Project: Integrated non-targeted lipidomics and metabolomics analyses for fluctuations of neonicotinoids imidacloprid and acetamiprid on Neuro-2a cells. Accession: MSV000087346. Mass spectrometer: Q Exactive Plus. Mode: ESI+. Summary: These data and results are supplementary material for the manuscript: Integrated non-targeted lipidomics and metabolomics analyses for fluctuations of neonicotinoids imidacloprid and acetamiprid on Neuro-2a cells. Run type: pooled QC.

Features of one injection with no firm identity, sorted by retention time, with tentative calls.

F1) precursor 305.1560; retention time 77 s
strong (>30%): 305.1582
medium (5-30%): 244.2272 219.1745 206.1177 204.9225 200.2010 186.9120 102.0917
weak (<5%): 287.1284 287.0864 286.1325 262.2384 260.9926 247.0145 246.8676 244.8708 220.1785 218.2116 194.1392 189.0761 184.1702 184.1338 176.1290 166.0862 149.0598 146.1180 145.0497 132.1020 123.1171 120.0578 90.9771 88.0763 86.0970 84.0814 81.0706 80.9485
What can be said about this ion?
Fragments with one fitting formula: 102.0917 C5H12NO+, 88.0763 C4H10NO+, 86.0970 C5H12N+, 84.0814 C5H10N+, 81.0706 C6H9+. Formula: undetermined. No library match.

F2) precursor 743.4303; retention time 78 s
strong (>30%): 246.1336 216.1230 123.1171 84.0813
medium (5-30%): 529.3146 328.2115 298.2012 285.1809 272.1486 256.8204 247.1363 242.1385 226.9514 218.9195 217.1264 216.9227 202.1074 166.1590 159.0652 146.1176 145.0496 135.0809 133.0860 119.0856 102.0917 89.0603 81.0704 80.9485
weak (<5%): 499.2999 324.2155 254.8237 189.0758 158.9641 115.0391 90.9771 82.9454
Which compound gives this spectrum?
Fragments with one fitting formula: 166.1590 C11H20N+, 135.0809 C9H11O+, 119.0856 C9H11+, 102.0917 C5H12NO+, 89.0603 C4H9O2+, 84.0813 C5H10N+, 81.0704 C6H9+. Formula: undetermined. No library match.

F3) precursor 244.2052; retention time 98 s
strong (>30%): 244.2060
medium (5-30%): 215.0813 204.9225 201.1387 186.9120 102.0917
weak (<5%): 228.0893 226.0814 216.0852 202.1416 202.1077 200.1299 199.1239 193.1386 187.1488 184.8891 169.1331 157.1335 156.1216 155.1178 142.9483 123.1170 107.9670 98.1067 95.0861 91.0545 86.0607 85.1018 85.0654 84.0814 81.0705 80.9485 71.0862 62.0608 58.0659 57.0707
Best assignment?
Fragments with one fitting formula: 85.1018 C6H13+, 84.0814 C5H10N+, 71.0862 C5H11+, 57.0707 C4H9+. Formula: undetermined. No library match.

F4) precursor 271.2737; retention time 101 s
strong (>30%): 240.2319 [C15H30NO+ (loss of CH5N)]
medium (5-30%): 271.2741 [C16H35N2O+ precursor] 254.2477 [C16H32NO+ (loss of NH3)] 241.2353
weak (<5%): 255.2517 185.1029 183.1742 158.1539 123.1168 92.0580 91.0557 90.9780 82.9464 80.9494 72.0823 58.0666
What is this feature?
[M+H]+ of C16H34N2O; a weak lead is N-[3-(methylamino)propyl]dodecanamide, CCCCCCCCCCCC(=O)NCCCNC or something close to it.
Possible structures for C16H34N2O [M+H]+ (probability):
N-[3-(methylamino)propyl]dodecanamide, CCCCCCCCCCCC(=O)NCCCNC 0.65
not listed 0.35

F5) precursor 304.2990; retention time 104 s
strong (>30%): 304.3001 [C21H38N+ precursor] 212.2374 [C14H30N+ (loss of C7H8)] 91.0547 [C7H7+]
medium (5-30%): 122.0815 58.0660 [C3H8N+]
weak (<5%): 256.2636 248.1650 246.8678 244.8710 242.2386 241.2366 213.2408 204.9225 186.9121 92.0581 90.9774 85.1018 81.0705 80.9485 74.0608 71.0863 68.9300 68.9259 57.0706 56.0502
Best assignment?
The ion is C21H38N+. Likely class: Benzene and substituted derivatives. A better scan would help confirm this.

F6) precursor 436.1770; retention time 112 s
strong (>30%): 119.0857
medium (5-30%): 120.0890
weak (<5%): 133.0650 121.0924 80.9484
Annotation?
Fragments with one fitting formula: 119.0857 C9H11+. Formula: undetermined. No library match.

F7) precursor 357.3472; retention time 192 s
strong (>30%): 296.2948 [C19H38NO+ (loss of C2H7NO)]
medium (5-30%): 297.2982
weak (<5%): 338.3418 328.8635 296.8977 278.8869 106.0865 91.0579 90.9772 88.0762 80.9484
What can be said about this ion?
Best ion formula, uncertain: C21H45N2O2+.
Possible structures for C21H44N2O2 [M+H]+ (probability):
3-(hexadecanoylamino)-N,N-dimethylpropan-1-amine oxide, CCCCCCCCCCCCCCCC(=O)NCCC[N+](C)(C)[O-] 0.43
not listed 0.57

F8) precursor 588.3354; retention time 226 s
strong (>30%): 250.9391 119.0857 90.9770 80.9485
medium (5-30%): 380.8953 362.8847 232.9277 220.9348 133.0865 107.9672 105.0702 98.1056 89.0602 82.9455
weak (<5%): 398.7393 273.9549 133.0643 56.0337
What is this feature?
Fragments with one fitting formula: 133.0865 C6H13O3+, 119.0857 C9H11+, 105.0702 C8H9+, 89.0602 C4H9O2+. Formula: undetermined. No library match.

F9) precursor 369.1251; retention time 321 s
strong (>30%): 91.0547 [C7H7+]
medium (5-30%): 327.0781 [C18H16O4P+ (loss of C3H6)] 147.0652 129.0548 108.0811 101.0602 92.0581
weak (<5%): 328.0815 324.3276 285.0099 250.9387 232.9286 218.1541 204.1384 190.1227 176.1070 147.1169 133.1013 133.0861 123.1171 121.1015 119.0856 111.0444 109.1015 109.0845 106.0656 97.1017 95.0860 [C7H11+] 90.9772 89.0604 83.0861 [C6H11+] 81.0705 [C6H9+] 71.0863 69.0707 67.0550 57.0707
Identity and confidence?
Best ion formula, uncertain: C21H22O4P+.
Possible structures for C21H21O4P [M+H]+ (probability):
tribenzyl phosphate, O=P(OCc1ccccc1)(OCc1ccccc1)OCc1ccccc1 0.44
not listed 0.56

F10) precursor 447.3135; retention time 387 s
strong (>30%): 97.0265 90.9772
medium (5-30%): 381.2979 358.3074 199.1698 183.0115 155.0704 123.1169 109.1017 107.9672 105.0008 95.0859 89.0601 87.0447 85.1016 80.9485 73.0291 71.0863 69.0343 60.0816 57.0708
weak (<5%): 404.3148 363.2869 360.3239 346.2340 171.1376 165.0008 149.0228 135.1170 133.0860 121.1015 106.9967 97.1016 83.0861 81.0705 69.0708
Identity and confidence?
Fragments with one fitting formula: 109.1017 C8H13+, 95.0859 C7H11+, 89.0601 C4H9O2+, 87.0447 C4H7O2+, 85.1016 C6H13+, 73.0291 C3H5O2+, 71.0863 C5H11+, 69.0343 C4H5O+, 60.0816 C3H10N+. Formula: undetermined. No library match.

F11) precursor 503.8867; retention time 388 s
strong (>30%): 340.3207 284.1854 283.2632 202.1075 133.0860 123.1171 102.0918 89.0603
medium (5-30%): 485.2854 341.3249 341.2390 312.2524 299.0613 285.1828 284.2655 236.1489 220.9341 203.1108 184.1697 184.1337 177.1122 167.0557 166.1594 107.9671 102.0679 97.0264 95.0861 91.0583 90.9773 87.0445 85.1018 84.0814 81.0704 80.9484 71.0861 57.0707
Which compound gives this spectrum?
Fragments with one fitting formula: 166.1594 C11H20N+, 133.0860 C6H13O3+, 102.0918 C5H12NO+, 95.0861 C7H11+, 89.0603 C4H9O2+, 87.0445 C4H7O2+, 85.1018 C6H13+, 84.0814 C5H10N+, 81.0704 C6H9+, 71.0861 C5H11+, 57.0707 C4H9+. Formula: undetermined. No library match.

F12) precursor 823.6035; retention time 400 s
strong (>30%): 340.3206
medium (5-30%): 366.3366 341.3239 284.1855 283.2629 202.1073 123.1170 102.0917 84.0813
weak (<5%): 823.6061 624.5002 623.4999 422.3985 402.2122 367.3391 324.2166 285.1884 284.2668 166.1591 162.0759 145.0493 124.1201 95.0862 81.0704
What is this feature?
Fragments with one fitting formula: 102.0917 C5H12NO+, 84.0813 C5H10N+. Formula: undetermined. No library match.

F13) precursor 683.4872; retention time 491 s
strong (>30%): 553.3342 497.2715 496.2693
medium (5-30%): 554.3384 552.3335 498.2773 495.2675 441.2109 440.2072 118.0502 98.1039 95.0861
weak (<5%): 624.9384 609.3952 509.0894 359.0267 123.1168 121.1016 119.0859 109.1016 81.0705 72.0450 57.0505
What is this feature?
Fragments with one fitting formula: 118.0502 C4H8NO3+, 95.0861 C7H11+. Formula: undetermined. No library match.

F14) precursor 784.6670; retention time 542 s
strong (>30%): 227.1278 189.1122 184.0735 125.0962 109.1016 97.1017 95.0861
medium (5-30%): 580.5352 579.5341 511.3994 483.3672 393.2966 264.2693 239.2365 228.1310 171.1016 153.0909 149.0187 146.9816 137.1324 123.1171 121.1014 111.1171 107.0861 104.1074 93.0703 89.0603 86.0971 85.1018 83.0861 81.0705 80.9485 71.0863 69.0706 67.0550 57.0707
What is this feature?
Fragments with one fitting formula: 137.1324 C10H17+, 125.0962 C8H13O+, 121.1014 C9H13+, 111.1171 C8H15+, 109.1016 C8H13+, 107.0861 C8H11+, 104.1074 C5H14NO+, 97.1017 C7H13+, 95.0861 C7H11+, 93.0703 C7H9+, 89.0603 C4H9O2+, 86.0971 C5H12N+, 85.1018 C6H13+, 83.0861 C6H11+, 81.0705 C6H9+, 71.0863 C5H11+, 69.0706 C5H9+, 67.0550 C5H7+, 57.0707 C4H9+. Formula: undetermined. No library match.

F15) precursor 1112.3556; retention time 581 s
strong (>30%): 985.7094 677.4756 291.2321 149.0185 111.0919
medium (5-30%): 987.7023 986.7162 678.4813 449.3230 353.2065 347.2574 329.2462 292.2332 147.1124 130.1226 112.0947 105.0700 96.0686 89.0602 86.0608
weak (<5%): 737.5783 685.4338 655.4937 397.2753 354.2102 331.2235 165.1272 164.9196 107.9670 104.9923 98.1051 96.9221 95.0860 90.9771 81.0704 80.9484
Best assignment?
Fragments with one fitting formula: 111.0919 C6H11N2+, 105.0700 C8H9+, 89.0602 C4H9O2+, 86.0608 C4H8NO+. Formula: undetermined. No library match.
